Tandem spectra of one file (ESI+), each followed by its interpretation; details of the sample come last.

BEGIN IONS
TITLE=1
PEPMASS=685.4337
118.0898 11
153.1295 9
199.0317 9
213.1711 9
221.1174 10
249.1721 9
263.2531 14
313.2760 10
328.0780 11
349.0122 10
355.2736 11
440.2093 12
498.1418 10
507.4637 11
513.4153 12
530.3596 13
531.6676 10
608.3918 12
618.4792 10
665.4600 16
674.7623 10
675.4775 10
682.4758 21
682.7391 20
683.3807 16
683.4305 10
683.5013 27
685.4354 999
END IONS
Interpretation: Tentative composition C42H63NaO4P+. This ion alone may not settle the call. Retention time: 674 s.

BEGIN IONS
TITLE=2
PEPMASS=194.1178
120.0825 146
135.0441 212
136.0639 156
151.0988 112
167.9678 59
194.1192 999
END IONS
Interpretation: Likely formula C11H15NO2 ([M+H]+, ion C11H16NO2+). (p = 0.81). Retention time: 678 s.
Candidates for C11H15NO2 [M+H]+, with the chance of each: 0.07 CC(N)CCc1ccc2cc1OCO2; 0.04 1,3-Benzodioxolylbutanamine, CCC(N)Cc1ccc2c(c1)OCO2; 0.04 Ethyl L-phenylalanate, CCOC(=O)C(N)Cc1ccccc1; 0.03 N-(1,3-benzodioxol-5-ylmethyl)propan-2-amine, CC(C)NCc1ccc2c(c1)OCO2; 0.82 not listed
Peak assignments: 194.1192: C11H16NO2+ precursor; 135.0441: C8H7O2+ loss of C3H9N; 120.0825: C8H10N+ loss of C3H6O2

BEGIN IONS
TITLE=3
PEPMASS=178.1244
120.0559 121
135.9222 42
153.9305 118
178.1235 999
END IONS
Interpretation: Tentative composition C11H16NO+. A better scan would help confirm this. Retention time: 680 s.

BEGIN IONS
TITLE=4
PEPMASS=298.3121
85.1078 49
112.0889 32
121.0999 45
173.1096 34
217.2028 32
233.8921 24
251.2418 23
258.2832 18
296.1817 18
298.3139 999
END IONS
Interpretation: Tentative composition C19H40NO+. A better scan would help confirm this. Retention time: 681 s.

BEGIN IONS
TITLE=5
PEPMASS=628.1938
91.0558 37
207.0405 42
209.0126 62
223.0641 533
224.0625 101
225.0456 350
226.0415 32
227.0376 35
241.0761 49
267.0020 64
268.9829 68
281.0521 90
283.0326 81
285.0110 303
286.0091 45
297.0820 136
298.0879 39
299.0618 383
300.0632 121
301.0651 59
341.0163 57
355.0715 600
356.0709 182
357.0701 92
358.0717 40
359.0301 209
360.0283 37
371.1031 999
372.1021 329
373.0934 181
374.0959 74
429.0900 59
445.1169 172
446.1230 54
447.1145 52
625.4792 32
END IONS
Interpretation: Likely siloxane background ion. (p = 0.95). Retention time: 684 s.

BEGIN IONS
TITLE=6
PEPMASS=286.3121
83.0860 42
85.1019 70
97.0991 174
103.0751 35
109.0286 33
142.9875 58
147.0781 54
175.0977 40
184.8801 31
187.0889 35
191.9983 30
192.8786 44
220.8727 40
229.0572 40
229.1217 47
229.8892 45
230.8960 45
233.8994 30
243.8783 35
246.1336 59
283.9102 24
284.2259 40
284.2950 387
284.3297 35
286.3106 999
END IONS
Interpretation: Tentative composition C18H40NO+. A better scan would help confirm this. Retention time: 689 s.

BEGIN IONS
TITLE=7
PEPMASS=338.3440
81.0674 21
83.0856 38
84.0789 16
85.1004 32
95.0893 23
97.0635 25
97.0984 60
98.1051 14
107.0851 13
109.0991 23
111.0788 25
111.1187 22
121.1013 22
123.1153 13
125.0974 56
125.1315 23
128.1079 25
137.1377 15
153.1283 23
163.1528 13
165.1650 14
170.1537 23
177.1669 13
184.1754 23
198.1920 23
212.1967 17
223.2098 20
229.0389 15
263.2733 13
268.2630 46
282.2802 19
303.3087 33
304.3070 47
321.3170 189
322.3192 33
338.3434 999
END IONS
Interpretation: Probably FA 22:1 amide, C22H43NO, as [M+H]+. (p = 0.74). Retention time: 691 s.
Peak assignments: 338.3434: C22H44NO+ precursor; 321.3170: C22H41O+ loss of NH3; 303.3087: C22H39+ loss of H2O + NH3; 282.2802: C18H36NO+ loss of C4H8; 268.2630: C17H34NO+ loss of C5H10; 263.2733: C19H35+ loss of C3H9NO; 170.1537: C10H20NO+ loss of C12H24; 165.1650: C12H21+ loss of C10H23NO; 153.1283: C10H17O+ loss of C12H27N; 128.1079: C7H14NO+; 125.1315: C9H17+; 125.0974: C8H13O+; 121.1013: C9H13+; 111.1187: C8H15+; 107.0851: C8H11+; 97.0635: C6H9O+; 85.1004: C6H13+; 83.0856: C6H11+

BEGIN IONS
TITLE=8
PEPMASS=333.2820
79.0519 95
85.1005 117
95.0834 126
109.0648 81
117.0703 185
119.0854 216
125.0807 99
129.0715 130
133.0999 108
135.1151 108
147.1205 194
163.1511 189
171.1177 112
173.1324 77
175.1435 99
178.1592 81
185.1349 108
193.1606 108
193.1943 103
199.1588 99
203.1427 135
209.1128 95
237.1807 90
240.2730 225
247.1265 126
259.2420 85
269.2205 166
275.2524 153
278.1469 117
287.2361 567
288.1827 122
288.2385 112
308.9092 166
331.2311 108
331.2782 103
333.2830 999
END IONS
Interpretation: The ion is C22H37O2+. A better scan would help confirm this. Retention time: 691 s.

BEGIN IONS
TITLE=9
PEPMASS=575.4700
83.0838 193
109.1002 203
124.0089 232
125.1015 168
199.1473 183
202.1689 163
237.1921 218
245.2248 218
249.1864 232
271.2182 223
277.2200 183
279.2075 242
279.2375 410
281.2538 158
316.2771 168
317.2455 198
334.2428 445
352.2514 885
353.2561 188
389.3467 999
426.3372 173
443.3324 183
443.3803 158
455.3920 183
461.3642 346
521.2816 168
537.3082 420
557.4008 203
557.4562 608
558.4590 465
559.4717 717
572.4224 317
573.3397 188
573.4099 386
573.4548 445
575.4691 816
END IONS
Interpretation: Tentative composition C36H63O5+. Retention time: 694 s.

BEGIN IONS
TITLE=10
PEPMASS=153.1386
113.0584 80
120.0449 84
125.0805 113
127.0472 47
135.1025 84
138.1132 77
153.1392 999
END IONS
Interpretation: Tentative composition C9H17N2+. A better scan would help confirm this. Retention time: 695 s.

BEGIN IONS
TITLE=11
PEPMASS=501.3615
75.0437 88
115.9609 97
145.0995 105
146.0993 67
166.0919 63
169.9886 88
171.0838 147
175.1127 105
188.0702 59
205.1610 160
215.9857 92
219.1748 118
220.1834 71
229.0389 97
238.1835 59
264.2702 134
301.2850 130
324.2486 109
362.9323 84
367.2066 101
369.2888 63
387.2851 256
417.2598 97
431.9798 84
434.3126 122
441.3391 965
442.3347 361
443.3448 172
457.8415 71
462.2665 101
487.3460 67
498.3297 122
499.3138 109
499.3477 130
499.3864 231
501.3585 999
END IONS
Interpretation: Losses from the precursor: C2H4O2 to 441.3391. By mass alone: 75.0437 C3H7O2+. Retention time: 695 s.

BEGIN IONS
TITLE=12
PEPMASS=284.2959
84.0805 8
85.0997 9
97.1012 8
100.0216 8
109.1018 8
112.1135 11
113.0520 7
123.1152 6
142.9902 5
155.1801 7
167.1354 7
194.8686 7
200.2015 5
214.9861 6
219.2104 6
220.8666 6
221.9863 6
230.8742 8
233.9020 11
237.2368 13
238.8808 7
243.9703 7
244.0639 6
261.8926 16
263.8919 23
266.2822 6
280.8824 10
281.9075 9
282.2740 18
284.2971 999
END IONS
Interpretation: Tentative composition C18H38NO+. Retention time: 697 s.

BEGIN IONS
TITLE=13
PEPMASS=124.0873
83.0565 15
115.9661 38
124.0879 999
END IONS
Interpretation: The ion is C6H10N3+. A better scan would help confirm this. Retention time: 702 s.

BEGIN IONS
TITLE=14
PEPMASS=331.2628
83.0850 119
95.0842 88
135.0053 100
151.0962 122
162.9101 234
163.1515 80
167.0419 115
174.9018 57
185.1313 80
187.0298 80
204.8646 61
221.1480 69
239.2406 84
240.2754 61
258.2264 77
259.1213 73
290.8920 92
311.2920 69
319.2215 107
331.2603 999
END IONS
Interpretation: The ion is C20H36NaO2+. This ion alone may not settle the call. Retention time: 703 s.

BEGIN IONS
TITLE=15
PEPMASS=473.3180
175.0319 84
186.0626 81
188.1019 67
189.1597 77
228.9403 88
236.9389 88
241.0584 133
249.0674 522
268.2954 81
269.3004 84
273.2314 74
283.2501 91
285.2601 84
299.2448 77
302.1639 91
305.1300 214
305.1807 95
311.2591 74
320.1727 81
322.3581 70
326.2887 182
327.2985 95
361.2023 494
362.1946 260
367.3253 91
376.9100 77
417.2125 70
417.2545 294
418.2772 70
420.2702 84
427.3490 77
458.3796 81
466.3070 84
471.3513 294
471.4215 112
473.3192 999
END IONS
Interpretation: The ion is C29H46O3P+. A better scan would help confirm this. Retention time: 704 s.

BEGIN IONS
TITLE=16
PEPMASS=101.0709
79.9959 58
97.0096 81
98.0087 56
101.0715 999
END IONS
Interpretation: Tentative composition C4H9N2O+. Retention time: 711 s.

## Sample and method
Source: Mus musculus
MS platform: maXis
Strain: C57Bl/6
Method: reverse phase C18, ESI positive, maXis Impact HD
Material: feces
Time: 11 months
Extract: ethanol-water (9:1)
Antibiotics: none
Treatment: high-fat diet
Health: SI, NASH, obese
Study: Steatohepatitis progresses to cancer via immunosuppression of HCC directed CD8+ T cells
